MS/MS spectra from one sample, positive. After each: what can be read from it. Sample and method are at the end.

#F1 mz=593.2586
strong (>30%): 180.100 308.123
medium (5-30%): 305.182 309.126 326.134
Ion formula C34H38N2NaO6+; adduct and structure open. A better scan would help confirm this. (p = 0.94). RT 7.7 min.
Fragment ions: 180.100 C10H14NO2+; 308.123 C17H19NNaO3+; 326.134 C17H21NNaO4+

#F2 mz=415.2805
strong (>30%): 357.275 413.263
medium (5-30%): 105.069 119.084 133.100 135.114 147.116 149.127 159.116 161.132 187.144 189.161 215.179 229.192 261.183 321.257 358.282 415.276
Ion formula C24H40NaO4+; adduct and structure open. Likely class: Steroids and steroid derivatives. (p = 1.00). RT 7.8 min.
Fragment ions: 105.069 C8H9+; 119.084 C9H11+; 133.100 C10H13+; 147.116 C11H15+; 159.116 C12H15+; 161.132 C12H17+; 189.161 C14H21+; 215.179 C16H23+; 261.183 C17H25O2+ loss of C7H15NaO2; 321.257 C24H33+ loss of H7NaO4; 415.276 C24H40NaO4+ (precursor)

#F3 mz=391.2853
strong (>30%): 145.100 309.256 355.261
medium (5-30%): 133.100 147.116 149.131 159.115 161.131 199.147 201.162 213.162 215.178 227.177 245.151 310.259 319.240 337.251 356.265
[M+H]+ of C24H38O4; best candidate, uncertain: 12-Ketolithocholic acid, CC(CCC(=O)O)C1CCC2C3CCC4CC(O)CCC4(C)C3CC(=O)C12C. Likely class: Steroids and steroid derivatives. (p = 0.56). RT 7.9 min.
Fragment ions: 133.100 C10H13+; 145.100 C11H13+; 147.116 C11H15+; 149.131 C11H17+; 159.115 C12H15+; 161.131 C12H17+; 199.147 C15H19+ loss of C9H20O4; 201.162 C15H21+ loss of C9H18O4; 213.162 C16H21+ loss of C8H18O4; 215.178 C16H23+ loss of C8H16O4; 227.177 C17H23+ loss of C7H16O4; 245.151 C16H21O2+ loss of C8H18O2; 309.256 C23H33+ loss of CH6O4; 319.240 C24H31+ loss of H8O4; 337.251 C24H33O+ loss of 3 H2O; 355.261 C24H35O2+ loss of 2 H2O
Structure candidates for C24H38O4 [M+H]+, most likely first: 12-Ketolithocholic acid, CC(CCC(=O)O)C1CCC2C3CCC4CC(O)CCC4(C)C3CC(=O)C12C, p=56%; CC(CC(O)C(=O)O)C1CCC2C3CCC4CCCCC4(C)C3CC(=O)C12C, p=5%; 7beta-Hydroxy-12-oxo-5beta-cholan-24-oic Acid, CC(CCC(=O)O)C1CCC2C3C(O)CC4CCCCC4(C)C3CC(=O)C12C, p=4%; none of these, p=35%

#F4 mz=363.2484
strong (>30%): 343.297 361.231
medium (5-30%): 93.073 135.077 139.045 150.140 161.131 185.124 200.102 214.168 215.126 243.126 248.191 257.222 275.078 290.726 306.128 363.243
Low-mass fragments fit 161.131 C12H17+. RT 7.9 min.

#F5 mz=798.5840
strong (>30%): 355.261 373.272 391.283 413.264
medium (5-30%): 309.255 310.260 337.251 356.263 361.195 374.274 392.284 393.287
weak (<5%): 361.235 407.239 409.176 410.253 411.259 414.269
[2M+NH4]+ of C24H38O4; a weak lead is 12-Ketolithocholic acid, CC(CCC(=O)O)C1CCC2C3CCC4CC(O)CCC4(C)C3CC(=O)C12C or something close to it. Another ion of the same compound would help confirm this. (p = 0.54). RT 7.9 min.
Fragment ions: 309.255 C23H33+; 337.251 C24H33O+; 355.261 C24H35O2+; 361.235 C22H33O4+; 373.272 C24H37O3+; 391.283 C24H39O4+; 407.239 C23H35O6+; 409.176 C28H25O3+; 410.253 C22H36NO6+; 413.264 C26H37O4+

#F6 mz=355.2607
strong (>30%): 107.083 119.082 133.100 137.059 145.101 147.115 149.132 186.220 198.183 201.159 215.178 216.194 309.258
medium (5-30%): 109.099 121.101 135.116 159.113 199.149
Ion formula C24H35O2+; adduct and structure open. RT 7.9 min.

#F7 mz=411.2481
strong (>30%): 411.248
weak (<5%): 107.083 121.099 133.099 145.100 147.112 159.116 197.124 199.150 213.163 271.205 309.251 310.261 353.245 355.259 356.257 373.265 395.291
Tentative composition C24H36NaO4+. RT 8.0 min.

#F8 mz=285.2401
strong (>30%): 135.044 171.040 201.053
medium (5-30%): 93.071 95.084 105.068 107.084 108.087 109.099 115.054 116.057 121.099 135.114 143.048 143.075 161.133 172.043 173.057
Ion formula C17H33O3+; adduct and structure open. A better scan would help confirm this. Some main peaks are unassigned, so the spectrum may be mixed. RT 8.1 min.

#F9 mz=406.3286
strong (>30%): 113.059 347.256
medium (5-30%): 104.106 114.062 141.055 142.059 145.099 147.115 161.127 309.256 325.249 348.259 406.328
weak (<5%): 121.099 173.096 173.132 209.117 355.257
Tentative composition C25H44NO3+. (p = 0.85). RT 8.1 min.
Fragment ions: 104.106 C5H14NO+; 113.059 C6H9O2+; 121.099 C9H13+; 141.055 C7H9O3+; 147.115 C11H15+; 173.132 C13H17+; 209.117 C12H17O3+ loss of C13H27N; 309.256 C23H33+ loss of C2H11NO3; 325.249 C23H33O+ loss of C2H11NO2; 347.256 C22H35O3+ loss of C3H9N; 406.328 C25H44NO3+ (precursor)

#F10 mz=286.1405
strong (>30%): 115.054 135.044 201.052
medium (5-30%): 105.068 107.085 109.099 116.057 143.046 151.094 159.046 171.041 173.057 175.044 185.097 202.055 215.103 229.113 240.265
Ion formula C17H20NO3+; adduct and structure open. A better scan would help confirm this. Some main peaks are unassigned, so the spectrum may be mixed. RT 8.1 min.

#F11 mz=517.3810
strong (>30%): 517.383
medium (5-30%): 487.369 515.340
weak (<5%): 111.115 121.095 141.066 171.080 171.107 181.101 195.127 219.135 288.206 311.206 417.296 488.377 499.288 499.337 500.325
Mass differences fit CH2O to 487.369. Low-mass fragments fit 111.115 C8H15+. RT 8.2 min.

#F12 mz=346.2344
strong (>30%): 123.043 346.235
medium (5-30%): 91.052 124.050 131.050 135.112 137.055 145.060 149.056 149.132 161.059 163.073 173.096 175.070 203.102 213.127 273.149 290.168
Tentative composition C21H32NO3+. (p = 0.80). RT 8.3 min.
Fragment ions: 123.043 C7H7O2+; 149.132 C11H17+ loss of C10H15NO3; 161.059 C10H9O2+ loss of C11H23NO; 173.096 C12H13O+ loss of C9H19NO2; 213.127 C15H17O+ loss of C6H15NO2; 346.235 C21H32NO3+ (precursor)

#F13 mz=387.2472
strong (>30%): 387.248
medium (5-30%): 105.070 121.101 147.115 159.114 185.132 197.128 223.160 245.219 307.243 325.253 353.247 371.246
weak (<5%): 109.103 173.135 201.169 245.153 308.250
Tentative composition C22H36NaO4+. RT 8.3 min.

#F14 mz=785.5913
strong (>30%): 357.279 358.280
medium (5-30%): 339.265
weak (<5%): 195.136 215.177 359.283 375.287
Ion formula C48H81O8+; adduct and structure open. RT 8.4 min.

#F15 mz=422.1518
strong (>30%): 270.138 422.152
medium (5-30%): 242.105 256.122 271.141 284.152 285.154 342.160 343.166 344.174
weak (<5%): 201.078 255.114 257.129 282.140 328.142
[M+H]+ of C20H24FN3O4S; a weak lead is CC(C)c1nc(N(C)S(C)(=O)=O)nc(-c2ccc(F)cc2)c1C=CC1OCCO1 or something close to it. (p = 0.52). RT 8.5 min.
Fragment ions: 242.105 C14H13FN3+ loss of C6H12O4S; 256.122 C15H15FN3+ loss of C5H10O4S; 270.138 C16H17FN3+ loss of C4H8O4S; 284.152 C17H19FN3+ loss of C3H6O4S; 328.142 C18H19FN3O2+ loss of C2H6O2S; 344.174 C19H23FN3O2+ loss of CH2O2S; 422.152 C20H25FN3O4S+ (precursor)

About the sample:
Sample origin: Homo sapiens
Mass spectrometer: maXis
Study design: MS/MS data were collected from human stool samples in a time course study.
Material: stool
Method: maXis instrument, MS/MS
Dataset: Human Stool Study from Human Stool
